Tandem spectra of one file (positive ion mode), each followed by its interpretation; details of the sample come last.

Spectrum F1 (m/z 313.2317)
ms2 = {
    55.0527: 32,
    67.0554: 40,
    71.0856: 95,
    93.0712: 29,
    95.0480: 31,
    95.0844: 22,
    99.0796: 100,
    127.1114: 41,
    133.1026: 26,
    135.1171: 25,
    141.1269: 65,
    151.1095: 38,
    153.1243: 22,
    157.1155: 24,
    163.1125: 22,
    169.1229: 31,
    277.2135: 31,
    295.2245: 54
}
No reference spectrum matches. No formula scored well. Low-mass fragments fit 135.1171 C10H15+, 93.0712 C7H9+, 71.0856 C5H11+, 67.0554 C5H7+, 55.0527 C4H7+. Retention time: 1.9 min.

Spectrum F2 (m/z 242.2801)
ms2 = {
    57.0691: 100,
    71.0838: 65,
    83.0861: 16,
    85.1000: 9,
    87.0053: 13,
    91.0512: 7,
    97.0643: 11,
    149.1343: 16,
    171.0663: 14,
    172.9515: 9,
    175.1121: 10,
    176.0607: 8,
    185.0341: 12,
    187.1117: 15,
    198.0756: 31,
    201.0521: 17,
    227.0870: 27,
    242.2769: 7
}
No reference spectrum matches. No formula scored well. Low-mass fragments fit 71.0838 C5H11+. Retention time: 2.0 min.

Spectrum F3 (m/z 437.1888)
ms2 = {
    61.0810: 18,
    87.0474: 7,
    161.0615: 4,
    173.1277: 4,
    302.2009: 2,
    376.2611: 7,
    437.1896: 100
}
Tentative composition C24H30NaO6+. This ion alone may not settle the call. Retention time: 2.1 min.

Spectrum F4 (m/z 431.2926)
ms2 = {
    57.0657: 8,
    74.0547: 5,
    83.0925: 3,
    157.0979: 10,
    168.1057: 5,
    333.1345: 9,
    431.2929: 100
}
The ion is C21H44NaO7+. This ion alone may not settle the call. Retention time: 2.3 min.

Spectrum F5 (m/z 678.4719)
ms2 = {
    71.0840: (18, "C5H11+"),
    85.1011: (9, "C6H13+"),
    89.0592: (32, "C4H9O2+"),
    121.0629: (14, "C8H9O+"),
    131.0685: (15, "C6H11O3+"),
    133.0850: (45, "C6H13O3+"),
    173.0925: 11,
    175.0962: (21, "C8H15O4+"),
    177.1141: 19,
    178.1140: 30,
    247.2063: (12, "C17H27O+"),
    291.2270: 21,
    299.1860: (10, "C16H27O5+"),
    335.2570: (18, "C21H35O3+"),
    336.2652: 10,
    661.4476: (41, "C35H65O11+ (loss of NH3)"),
    662.4517: (29, "C34H64NO11+ (loss of CH4)"),
    678.4777: (100, "C35H68NO11+ (precursor)")
}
Tentative composition C35H68NO11+. Retention time: 2.5 min.

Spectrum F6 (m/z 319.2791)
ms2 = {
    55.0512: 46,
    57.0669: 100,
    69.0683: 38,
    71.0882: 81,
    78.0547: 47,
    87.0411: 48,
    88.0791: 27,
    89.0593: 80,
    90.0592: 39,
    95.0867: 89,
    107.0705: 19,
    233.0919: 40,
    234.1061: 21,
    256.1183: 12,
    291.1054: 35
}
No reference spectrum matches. No formula scored well. Low-mass fragments fit 95.0867 C7H11+, 89.0593 C4H9O2+, 78.0547 C2H8NO2+, 69.0683 C5H9+. Retention time: 2.7 min.

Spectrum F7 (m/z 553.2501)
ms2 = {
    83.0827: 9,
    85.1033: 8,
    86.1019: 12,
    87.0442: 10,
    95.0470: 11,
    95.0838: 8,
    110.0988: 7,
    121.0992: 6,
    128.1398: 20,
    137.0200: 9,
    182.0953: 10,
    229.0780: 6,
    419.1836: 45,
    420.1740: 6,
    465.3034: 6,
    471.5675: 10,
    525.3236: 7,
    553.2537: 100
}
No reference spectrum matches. No formula scored well. Low-mass fragments fit 87.0442 C4H7O2+. Retention time: 2.8 min.

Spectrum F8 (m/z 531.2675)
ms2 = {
    81.0306: 19,
    117.0291: (13, "C3H5N2O3+"),
    119.0841: (100, "C9H11+"),
    133.0624: 6,
    137.0286: 11,
    181.0422: 9,
    181.0839: (7, "C10H13O3+"),
    233.1102: (25, "C9H17N2O5+"),
    242.2891: 12,
    310.0345: 10,
    310.0639: 22,
    337.0911: (13, "C16H17O8+"),
    375.2043: 15,
    445.3246: 7,
    473.3994: 8,
    487.2693: 6,
    513.5283: 17,
    531.2697: (13, "C28H39N2O8+ (precursor)")
}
Tentative composition C28H39N2O8+. This ion alone may not settle the call. Retention time: 2.8 min.

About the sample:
Source: Antarctic bacteria
Acquired on: Agilent QTOF
This injection: medium: SCA; treatment: sodium nitroprusside (SNP)
Project: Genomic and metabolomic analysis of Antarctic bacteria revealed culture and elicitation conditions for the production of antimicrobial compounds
